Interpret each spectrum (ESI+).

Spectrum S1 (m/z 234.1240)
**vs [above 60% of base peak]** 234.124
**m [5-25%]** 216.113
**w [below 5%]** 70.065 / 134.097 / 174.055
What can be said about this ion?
Likely formula C12H15N3O2 ([M+H]+, ion C12H16N3O2+). Estimated probability 0.89. It comes off at 135 s.
Fragment ions: 234.124: C12H16N3O2+ precursor; 216.113: C12H14N3O+ (loss of H2O); 174.055: C10H8NO2+ (loss of C2H8N2); 134.097: C9H12N+; 70.065: C4H8N+

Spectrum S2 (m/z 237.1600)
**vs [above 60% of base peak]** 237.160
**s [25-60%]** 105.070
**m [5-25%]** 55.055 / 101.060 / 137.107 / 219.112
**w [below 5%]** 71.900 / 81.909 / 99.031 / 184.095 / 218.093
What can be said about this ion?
Composition C13H21N2O2+; not identified further. This scan alone may not settle the call. Estimated probability 0.93. It comes off at 60 s.
Fragment ions: 237.160: C13H21N2O2+ precursor; 137.107: C8H13N2+; 105.070: C8H9+; 101.060: C5H9O2+; 55.055: C4H7+

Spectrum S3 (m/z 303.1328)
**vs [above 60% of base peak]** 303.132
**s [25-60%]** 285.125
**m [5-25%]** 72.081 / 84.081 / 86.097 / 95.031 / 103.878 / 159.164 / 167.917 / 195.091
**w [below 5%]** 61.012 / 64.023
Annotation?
Likely formula C16H18N2O4 ([M+H]+, ion C16H19N2O4+). This scan alone may not settle the call. Estimated probability 0.77. It comes off at 130 s.
Fragment ions: 303.132: C16H19N2O4+ precursor; 285.125: C16H17N2O3+ (loss of H2O); 195.091: C13H11N2+; 86.097: C5H12N+; 84.081: C5H10N+; 72.081: C4H10N+
Possible structures for C16H18N2O4 [M+H]+ (probability): Aspergillspin B, OCC(O)C(O)CC(O)c1nccc2c1[nH]c1ccccc12, p=38%; not listed, p=62%

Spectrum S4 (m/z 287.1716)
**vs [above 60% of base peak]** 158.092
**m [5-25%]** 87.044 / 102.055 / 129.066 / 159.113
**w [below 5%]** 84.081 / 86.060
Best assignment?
Ion formula probably C12H23N4O4+. This scan alone may not settle the call. Estimated probability 0.81. It comes off at 35 s.
Fragment ions: 159.113: C7H15N2O2+; 158.092: C6H12N3O2+; 129.066: C5H9N2O2+; 102.055: C4H8NO2+; 87.044: C4H7O2+; 86.060: C4H8NO+; 84.081: C5H10N+

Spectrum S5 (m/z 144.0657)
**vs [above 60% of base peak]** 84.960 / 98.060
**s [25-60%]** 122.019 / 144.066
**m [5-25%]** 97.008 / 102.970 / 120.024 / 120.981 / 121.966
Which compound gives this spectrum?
Mass differences fit CH2O2 to 98.060. Small ions: 98.060 C5H8NO+. It comes off at 59 s.

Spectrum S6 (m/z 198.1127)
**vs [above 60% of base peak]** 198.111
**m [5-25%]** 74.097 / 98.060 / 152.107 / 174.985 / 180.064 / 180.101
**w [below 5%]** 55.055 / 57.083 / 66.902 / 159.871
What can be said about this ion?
Composition C10H16NO3+; not identified further. This scan alone may not settle the call. Estimated probability 0.98. It comes off at 63 s.
Fragment ions: 198.111: C10H16NO3+ precursor; 180.101: C10H14NO2+ (loss of H2O); 152.107: C9H14NO+ (loss of CH2O2); 98.060: C5H8NO+; 74.097: C4H12N+; 55.055: C4H7+

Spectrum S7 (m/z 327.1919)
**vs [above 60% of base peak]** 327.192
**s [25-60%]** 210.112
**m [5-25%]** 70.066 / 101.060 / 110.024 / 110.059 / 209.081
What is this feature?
Ion formula probably C16H27N2O5+. This ion alone may not settle the call. Estimated probability 0.56. It comes off at 139 s.
Fragment ions: 327.192: C16H27N2O5+ precursor; 210.112: C11H16NO3+; 209.081: C11H13O4+; 110.059: C6H8NO+; 110.024: C5H4NO2+; 101.060: C5H9O2+; 70.066: C4H8N+

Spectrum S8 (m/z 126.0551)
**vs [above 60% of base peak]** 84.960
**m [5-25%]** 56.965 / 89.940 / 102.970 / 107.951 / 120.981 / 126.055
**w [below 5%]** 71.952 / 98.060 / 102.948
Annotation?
Composition C6H8NO2+; not identified further. This scan alone may not settle the call. Some main peaks are unassigned, so the spectrum may be mixed. It comes off at 40 s.

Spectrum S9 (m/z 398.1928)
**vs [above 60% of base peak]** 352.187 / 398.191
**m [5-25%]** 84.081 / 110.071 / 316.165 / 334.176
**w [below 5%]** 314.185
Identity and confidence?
Ion formula probably C18H28N3O7+. Estimated probability 0.64. It comes off at 134 s.
Fragment ions: 398.191: C18H28N3O7+ precursor; 352.187: C17H26N3O5+ (loss of CH2O2); 334.176: C17H24N3O4+ (loss of CH2O2 + H2O); 316.165: C17H22N3O3+ (loss of CH6O4); 110.071: C5H8N3+; 84.081: C5H10N+

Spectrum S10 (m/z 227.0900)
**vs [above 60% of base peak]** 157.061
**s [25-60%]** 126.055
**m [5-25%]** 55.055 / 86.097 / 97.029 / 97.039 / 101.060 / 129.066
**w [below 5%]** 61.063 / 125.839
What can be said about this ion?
Small ions: 157.061 C6H9N2O3+, 101.060 C5H9O2+, 97.039 C4H5N2O+, 97.029 C5H5O2+, 55.055 C4H7+. It comes off at 141 s.

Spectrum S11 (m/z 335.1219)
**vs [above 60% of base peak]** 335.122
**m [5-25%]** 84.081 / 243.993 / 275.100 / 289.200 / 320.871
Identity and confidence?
Ion formula probably C14H20N2NaO6+. This ion alone may not settle the call. Estimated probability 0.69. It comes off at 140 s.
Fragment ions: 335.122: C14H20N2NaO6+ precursor; 275.100: C12H16N2NaO4+ (loss of C2H4O2); 84.081: C5H10N+

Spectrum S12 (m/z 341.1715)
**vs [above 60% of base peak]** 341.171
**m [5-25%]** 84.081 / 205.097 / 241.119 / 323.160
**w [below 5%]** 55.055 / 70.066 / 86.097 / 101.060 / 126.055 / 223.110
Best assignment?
Likely formula C16H24N2O6 ([M+H]+, ion C16H25N2O6+). Estimated probability 0.74. It comes off at 131 s.
Fragment ions: 341.171: C16H25N2O6+ precursor; 323.160: C16H23N2O5+ (loss of H2O); 241.119: C11H17N2O4+; 205.097: C11H13N2O2+; 126.055: C6H8NO2+; 101.060: C5H9O2+; 86.097: C5H12N+; 84.081: C5H10N+; 70.066: C4H8N+; 55.055: C4H7+

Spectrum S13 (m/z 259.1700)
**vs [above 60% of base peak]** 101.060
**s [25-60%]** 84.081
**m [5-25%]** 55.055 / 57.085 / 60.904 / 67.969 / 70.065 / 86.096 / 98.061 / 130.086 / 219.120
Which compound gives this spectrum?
Small ions: 101.060 C5H9O2+, 86.096 C5H12N+, 84.081 C5H10N+, 70.065 C4H8N+, 55.055 C4H7+. Possible markers: 84.081 (lysine or pipecolate immonium), 70.065 (proline immonium). It comes off at 37 s.

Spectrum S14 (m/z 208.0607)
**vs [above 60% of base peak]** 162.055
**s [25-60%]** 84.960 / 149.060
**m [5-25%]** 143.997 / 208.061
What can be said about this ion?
Likely formula C10H9NO4 ([M+H]+, ion C10H10NO4+). This scan alone may not settle the call. Estimated probability 0.85. It comes off at 128 s.
Fragment ions: 208.061: C10H10NO4+ precursor; 162.055: C9H8NO2+ (loss of CH2O2); 149.060: C9H9O2+ (loss of CHNO2)

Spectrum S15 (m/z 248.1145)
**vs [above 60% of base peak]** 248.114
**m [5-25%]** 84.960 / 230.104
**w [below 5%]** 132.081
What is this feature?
Likely formula C11H13N5O2 ([M+H]+, ion C11H14N5O2+). This scan alone may not settle the call. Estimated probability 0.71. It comes off at 45 s.
Fragment ions: 248.114: C11H14N5O2+ precursor; 230.104: C11H12N5O+ (loss of H2O); 132.081: C9H10N+

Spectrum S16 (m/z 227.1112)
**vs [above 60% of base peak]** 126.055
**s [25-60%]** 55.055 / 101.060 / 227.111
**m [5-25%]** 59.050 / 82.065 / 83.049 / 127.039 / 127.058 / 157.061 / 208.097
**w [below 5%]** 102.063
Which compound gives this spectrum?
Likely formula C11H15NO4 ([M+H]+, ion C11H16NO4+). What was isolated is the M+1 isotope of that ion. Estimated probability 0.87. It comes off at 43 s.

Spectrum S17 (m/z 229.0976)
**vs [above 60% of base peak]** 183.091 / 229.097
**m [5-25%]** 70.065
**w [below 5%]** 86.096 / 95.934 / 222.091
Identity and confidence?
Ion formula probably C13H13N2O2+. Estimated probability 0.76. It comes off at 138 s.
Fragment ions: 229.097: C13H13N2O2+ precursor; 183.091: C12H11N2+ (loss of CH2O2); 70.065: C4H8N+
Possible structures for C13H12N2O2 [M+H]+ (probability): CC1=NC(C(=O)O)Cc2c1[nH]c1ccccc21, p=32%; not listed, p=68%

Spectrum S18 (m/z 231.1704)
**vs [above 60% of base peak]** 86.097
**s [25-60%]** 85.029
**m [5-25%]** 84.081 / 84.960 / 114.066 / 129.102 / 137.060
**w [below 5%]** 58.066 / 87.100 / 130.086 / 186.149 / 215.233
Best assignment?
[M+H]+ of C11H22N2O3; a weak lead is ValylIsoleucine, CCC(C)C(NC(=O)C(N)C(C)C)C(=O)O or something close to it. Estimated probability 0.59. It comes off at 40 s.
Fragment ions: 186.149: C10H20NO2+ (loss of CH3NO); 130.086: C6H12NO2+; 129.102: C6H13N2O+; 86.097: C5H12N+; 85.029: C4H5O2+; 84.081: C5H10N+; 58.066: C3H8N+

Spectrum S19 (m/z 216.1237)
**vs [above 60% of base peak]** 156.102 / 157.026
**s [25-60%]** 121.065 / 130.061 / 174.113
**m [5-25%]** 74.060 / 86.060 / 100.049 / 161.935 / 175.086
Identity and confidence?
Ion formula probably C10H18NO4+. Estimated probability 0.85. It comes off at 63 s.
Fragment ions: 174.113: C8H16NO3+ (loss of C2H2O); 156.102: C8H14NO2+ (loss of C2H4O2); 121.065: C8H9O+ (loss of C2H9NO3); 86.060: C4H8NO+; 74.060: C3H8NO+

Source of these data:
Sample origin: Rattus norvegicus
Acquired on: Q Exactive
Material: cecum
Setting: site MI
Method: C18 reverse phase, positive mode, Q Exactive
Extract: 50% MeOH
Title: CMI - SEED - Cecum Metabolomics
